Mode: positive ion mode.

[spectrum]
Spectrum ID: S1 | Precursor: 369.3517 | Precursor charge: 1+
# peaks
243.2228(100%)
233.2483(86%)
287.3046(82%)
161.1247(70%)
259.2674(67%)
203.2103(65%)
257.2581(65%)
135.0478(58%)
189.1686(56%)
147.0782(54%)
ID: The ion is C27H45+. This scan alone may not settle the call. Much of the strong signal is not assigned to this ion. Elutes at 71.4 min.

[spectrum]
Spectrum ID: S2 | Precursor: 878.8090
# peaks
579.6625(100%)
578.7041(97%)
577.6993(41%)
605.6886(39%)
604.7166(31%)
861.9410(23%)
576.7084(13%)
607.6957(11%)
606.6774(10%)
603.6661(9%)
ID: Best ion formula, uncertain: C55H106NO6+. The selected precursor is its M+2 isotope peak. Elutes at 71.5 min.

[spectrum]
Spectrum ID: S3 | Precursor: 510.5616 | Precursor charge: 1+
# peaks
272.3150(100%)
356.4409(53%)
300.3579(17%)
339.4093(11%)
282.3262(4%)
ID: The ion is C34H72NO+. This scan alone may not settle the call. Much of the strong signal is not assigned to this ion. Elutes at 71.6 min.

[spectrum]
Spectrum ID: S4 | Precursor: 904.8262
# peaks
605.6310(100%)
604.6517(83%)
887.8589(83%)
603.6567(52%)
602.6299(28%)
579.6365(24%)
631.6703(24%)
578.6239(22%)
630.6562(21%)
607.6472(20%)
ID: Best ion formula, uncertain: C57H108NO6+. The selected precursor is its M+2 isotope peak. Elutes at 71.6 min.

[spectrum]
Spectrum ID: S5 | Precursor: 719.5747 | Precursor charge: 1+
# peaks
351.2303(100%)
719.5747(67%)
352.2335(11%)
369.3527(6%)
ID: Likely the lipid CE 22:6 (C49H76O2, [M+Na]+). Confidence 0.79. Elutes at 71.8 min.
Assigned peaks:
- m/z 719.5747 C49H76NaO2+ precursor
- m/z 369.3527 C27H45+
- m/z 351.2303 C22H32NaO2+

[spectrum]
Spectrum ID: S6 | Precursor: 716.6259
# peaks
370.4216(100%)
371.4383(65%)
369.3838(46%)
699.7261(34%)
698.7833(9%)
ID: Best ion formula, uncertain: C49H80NO2+. The selected precursor is its M+2 isotope peak. Elutes at 71.9 min.

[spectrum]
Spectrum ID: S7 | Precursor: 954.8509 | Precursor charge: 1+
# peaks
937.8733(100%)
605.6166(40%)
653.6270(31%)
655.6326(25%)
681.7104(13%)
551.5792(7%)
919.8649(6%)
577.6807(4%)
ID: Best ion formula, uncertain: C61H112NO6+. This scan alone may not settle the call. Much of the strong signal is not assigned to this ion. Elutes at 71.9 min.

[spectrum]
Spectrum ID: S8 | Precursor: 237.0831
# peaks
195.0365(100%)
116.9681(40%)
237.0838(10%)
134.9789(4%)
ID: Probably not a sample metabolite as such: calcium adduct ion, CaC8H21O3S+. Confidence 0.93. Elutes at 71.9 min.

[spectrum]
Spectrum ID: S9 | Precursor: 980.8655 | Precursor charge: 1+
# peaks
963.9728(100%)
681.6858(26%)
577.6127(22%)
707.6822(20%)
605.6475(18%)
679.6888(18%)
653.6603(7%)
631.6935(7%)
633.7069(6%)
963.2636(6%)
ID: Best ion formula, uncertain: C63H114NO6+. Elutes at 72.0 min.

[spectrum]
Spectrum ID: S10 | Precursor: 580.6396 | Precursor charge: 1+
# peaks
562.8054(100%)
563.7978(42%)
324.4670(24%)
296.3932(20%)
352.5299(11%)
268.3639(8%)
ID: Likely inorganic or metal-containing ion. This scan alone may not settle the call. Confidence 0.78. Elutes at 72.1 min.

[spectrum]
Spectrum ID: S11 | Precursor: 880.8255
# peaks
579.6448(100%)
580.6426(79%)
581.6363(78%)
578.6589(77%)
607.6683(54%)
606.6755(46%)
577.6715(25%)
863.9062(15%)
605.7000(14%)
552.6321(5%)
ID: Best ion formula, uncertain: C55H108NO6+. The selected precursor is its M+2 isotope peak. Confidence 0.64. Elutes at 72.1 min.

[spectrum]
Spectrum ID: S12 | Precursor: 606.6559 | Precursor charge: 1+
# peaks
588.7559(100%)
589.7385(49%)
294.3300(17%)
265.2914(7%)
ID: Likely inorganic or metal-containing ion. This scan alone may not settle the call. Confidence 0.78. Elutes at 72.2 min.

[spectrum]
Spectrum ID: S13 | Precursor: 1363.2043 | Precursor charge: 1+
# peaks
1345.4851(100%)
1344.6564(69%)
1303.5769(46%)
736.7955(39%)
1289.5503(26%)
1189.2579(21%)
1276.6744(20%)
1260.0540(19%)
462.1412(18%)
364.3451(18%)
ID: The ion is C94H156NO4+. Another ion of the same compound would help confirm this. Elutes at 72.2 min.

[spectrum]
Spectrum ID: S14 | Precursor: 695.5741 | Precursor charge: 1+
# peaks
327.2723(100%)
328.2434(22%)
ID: The ion is C47H76NaO2+. This scan alone may not settle the call. Much of the strong signal is not assigned to this ion. Elutes at 72.3 min.

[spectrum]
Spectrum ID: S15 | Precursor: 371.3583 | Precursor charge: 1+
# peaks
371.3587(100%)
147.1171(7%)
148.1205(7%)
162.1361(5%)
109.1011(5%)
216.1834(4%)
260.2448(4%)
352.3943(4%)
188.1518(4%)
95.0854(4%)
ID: Fragments with one fitting formula: 147.1171 C11H15+, 109.1011 C8H13+, 95.0854 C7H11+. Elutes at 72.3 min.

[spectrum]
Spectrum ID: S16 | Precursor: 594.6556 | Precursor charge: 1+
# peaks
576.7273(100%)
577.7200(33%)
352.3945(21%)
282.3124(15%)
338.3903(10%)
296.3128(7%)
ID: Likely inorganic or metal-containing ion. Confidence 0.80. Elutes at 72.4 min.

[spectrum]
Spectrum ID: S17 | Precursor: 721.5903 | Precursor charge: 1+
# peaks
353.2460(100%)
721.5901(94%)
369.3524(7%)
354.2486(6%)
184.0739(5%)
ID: Tentatively the lipid CE 22:5 (C49H78O2, [M+Na]+). Confidence 0.66. Elutes at 72.4 min.
Assigned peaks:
- m/z 721.5901 C49H78NaO2+ precursor
- m/z 369.3524 C27H45+
- m/z 353.2460 C22H34NaO2+

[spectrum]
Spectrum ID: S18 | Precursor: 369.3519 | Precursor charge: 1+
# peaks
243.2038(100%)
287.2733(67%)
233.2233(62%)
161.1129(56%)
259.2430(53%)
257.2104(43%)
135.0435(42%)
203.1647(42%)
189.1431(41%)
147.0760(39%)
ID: The ion is C27H45+. This scan alone may not settle the call. Much of the strong signal is not assigned to this ion. Elutes at 72.5 min.

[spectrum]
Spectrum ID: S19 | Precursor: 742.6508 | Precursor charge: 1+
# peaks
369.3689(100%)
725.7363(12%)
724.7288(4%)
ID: Best ion formula, uncertain: C51H84NO2+. This scan alone may not settle the call. Much of the strong signal is not assigned to this ion. Elutes at 72.5 min.

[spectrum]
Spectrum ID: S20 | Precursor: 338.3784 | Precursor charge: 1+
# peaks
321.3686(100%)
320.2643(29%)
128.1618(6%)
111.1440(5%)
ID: Best ion formula, uncertain: C23H48N+. This scan alone may not settle the call. Much of the strong signal is not assigned to this ion. Elutes at 72.5 min.

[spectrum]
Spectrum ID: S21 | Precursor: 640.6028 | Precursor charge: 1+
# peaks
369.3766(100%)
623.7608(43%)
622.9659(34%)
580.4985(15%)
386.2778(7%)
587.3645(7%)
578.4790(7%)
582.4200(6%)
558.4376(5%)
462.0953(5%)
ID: Best ion formula, uncertain: C43H78NO2+. This scan alone may not settle the call. Much of the strong signal is not assigned to this ion. Elutes at 72.6 min.

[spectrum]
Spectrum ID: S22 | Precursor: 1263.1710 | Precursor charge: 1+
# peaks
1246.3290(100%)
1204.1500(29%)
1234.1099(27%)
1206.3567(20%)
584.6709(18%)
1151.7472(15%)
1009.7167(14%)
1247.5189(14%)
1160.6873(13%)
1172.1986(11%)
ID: Best ion formula, uncertain: C86H152NO4+. Another ion of the same compound would help confirm this. Much of the strong signal is not assigned to this ion. Elutes at 72.7 min.

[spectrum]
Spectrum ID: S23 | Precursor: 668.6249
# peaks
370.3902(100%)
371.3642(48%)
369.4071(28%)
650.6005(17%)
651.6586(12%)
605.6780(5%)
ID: Best ion formula, uncertain: C45H80NO2+. The selected precursor is its M+2 isotope peak. Elutes at 72.7 min.

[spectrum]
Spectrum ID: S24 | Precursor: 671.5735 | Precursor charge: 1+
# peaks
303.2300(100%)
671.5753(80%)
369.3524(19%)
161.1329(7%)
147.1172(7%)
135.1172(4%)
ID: Tentatively the lipid CE 18:2 (C45H76O2, [M+Na]+). Confidence 0.58. Elutes at 72.8 min.
Assigned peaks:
- m/z 671.5753 C45H76NaO2+ precursor
- m/z 369.3524 C27H45+
- m/z 303.2300 C18H32NaO2+
- m/z 161.1329 C12H17+
- m/z 147.1172 C11H15+
- m/z 135.1172 C10H15+

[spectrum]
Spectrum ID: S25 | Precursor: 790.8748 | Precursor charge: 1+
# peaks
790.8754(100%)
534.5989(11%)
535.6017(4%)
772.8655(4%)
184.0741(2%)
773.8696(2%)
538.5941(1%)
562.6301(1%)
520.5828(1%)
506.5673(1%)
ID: Tentatively N,N-dioctadecyloctadecan-1-amine oxide, CCCCCCCCCCCCCCCCCC[N+]([O-])(CCCCCCCCCCCCCCCCCC)CCCCCCCCCCCCCCCCCC or a related isomer (C54H111NO, [M+H]+). Confidence 0.60. Elutes at 73.0 min.
Assigned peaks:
- m/z 790.8754 C54H112NO+ precursor
- m/z 772.8655 C54H110N+
- m/z 562.6301 C39H80N+
- m/z 538.5941 C36H76NO+
- m/z 534.5989 C37H76N+
- m/z 520.5828 C36H74N+
- m/z 506.5673 C35H72N+
Ranked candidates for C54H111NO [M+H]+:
- 60% N,N-dioctadecyloctadecan-1-amine oxide, CCCCCCCCCCCCCCCCCC[N+]([O-])(CCCCCCCCCCCCCCCCCC)CCCCCCCCCCCCCCCCCC
- 40% other

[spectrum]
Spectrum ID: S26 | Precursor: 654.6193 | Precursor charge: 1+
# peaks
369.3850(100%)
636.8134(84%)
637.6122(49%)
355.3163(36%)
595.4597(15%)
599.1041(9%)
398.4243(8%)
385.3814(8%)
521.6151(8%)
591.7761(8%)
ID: Best ion formula, uncertain: C44H80NO2+. This scan alone may not settle the call. Elutes at 73.1 min.

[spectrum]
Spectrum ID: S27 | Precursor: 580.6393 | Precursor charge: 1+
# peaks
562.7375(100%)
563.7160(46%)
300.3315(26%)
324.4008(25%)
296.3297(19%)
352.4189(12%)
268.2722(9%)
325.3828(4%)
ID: The ion is C39H82NO+. This scan alone may not settle the call. Elutes at 73.2 min.

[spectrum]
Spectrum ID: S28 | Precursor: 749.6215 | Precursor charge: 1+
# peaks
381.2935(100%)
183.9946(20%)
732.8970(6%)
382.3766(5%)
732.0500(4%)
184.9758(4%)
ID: Best ion formula, uncertain: C51H82NaO2+. Another ion of the same compound would help confirm this. Much of the strong signal is not assigned to this ion. Elutes at 73.2 min.

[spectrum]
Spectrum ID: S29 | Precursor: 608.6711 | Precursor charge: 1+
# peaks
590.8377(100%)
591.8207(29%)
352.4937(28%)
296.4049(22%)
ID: Best ion formula, uncertain: C41H86NO+. This scan alone may not settle the call. Elutes at 73.4 min.

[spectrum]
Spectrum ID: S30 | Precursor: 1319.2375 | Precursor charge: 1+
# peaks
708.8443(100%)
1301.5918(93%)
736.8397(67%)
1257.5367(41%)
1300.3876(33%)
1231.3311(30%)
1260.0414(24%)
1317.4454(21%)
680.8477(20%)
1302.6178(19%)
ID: The ion is C90H160NO4+. Another ion of the same compound would help confirm this. Much of the strong signal is not assigned to this ion. Elutes at 73.4 min.

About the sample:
Organism or sample type: Homo sapiens
Instrument: LTQ Orbitrap Velos
Sample metadata: material: primary lung fibroblasts; method: lipidomics LC-MS/MS, positive mode, HSS T3, LTQ Orbitrap Velos; treatment: mock infection (no virus); time: 12 h
Project: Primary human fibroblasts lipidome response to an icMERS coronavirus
